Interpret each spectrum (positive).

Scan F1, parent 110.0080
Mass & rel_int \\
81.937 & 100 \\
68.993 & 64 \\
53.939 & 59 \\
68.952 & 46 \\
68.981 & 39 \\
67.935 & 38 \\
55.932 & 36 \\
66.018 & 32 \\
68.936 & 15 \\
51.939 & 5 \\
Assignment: Likely inorganic or metal-containing ion. tR 0.3 min.

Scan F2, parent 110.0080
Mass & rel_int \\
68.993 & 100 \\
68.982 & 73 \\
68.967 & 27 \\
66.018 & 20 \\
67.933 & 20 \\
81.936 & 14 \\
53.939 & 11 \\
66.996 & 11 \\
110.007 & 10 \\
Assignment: Tentative composition CH4NO5+. Much of the strong signal is not assigned to this ion. tR 0.3 min.

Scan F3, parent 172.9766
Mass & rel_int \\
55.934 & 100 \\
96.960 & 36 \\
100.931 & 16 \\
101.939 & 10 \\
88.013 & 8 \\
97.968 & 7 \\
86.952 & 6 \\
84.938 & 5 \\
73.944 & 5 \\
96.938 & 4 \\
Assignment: Likely inorganic or metal-containing ion. tR 0.3 min.

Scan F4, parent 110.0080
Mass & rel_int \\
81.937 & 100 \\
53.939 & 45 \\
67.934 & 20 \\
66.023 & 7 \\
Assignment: Likely inorganic or metal-containing ion. A better scan would help confirm this. tR 0.3 min.

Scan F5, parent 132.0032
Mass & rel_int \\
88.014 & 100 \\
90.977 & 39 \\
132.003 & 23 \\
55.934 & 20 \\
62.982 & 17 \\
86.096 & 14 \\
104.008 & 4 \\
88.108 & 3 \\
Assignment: Likely inorganic or metal-containing ion. A better scan would help confirm this. tR 0.3 min.

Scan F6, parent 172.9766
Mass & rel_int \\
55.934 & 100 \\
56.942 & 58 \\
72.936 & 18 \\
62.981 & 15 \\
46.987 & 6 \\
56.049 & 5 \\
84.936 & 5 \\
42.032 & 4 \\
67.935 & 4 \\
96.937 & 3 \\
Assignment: Likely inorganic or metal-containing ion. tR 0.3 min.

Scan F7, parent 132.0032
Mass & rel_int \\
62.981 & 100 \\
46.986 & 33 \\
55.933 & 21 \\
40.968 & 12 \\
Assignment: Likely inorganic or metal-containing ion. tR 0.3 min.

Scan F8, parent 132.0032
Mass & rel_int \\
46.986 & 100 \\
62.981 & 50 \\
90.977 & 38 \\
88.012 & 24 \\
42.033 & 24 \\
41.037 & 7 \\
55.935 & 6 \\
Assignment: Likely inorganic or metal-containing ion. tR 0.3 min.

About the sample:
Organism or sample type: Penicillium atrosanguineum
Acquired on: 6545 Q-TOF LC/MS
Study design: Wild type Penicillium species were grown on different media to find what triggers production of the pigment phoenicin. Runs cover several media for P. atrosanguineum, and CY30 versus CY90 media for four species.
Strain: 34669
Medium: MEA-OX
Time: 11 days
Genotype: wild type
Extract: methanol 1:1
Project: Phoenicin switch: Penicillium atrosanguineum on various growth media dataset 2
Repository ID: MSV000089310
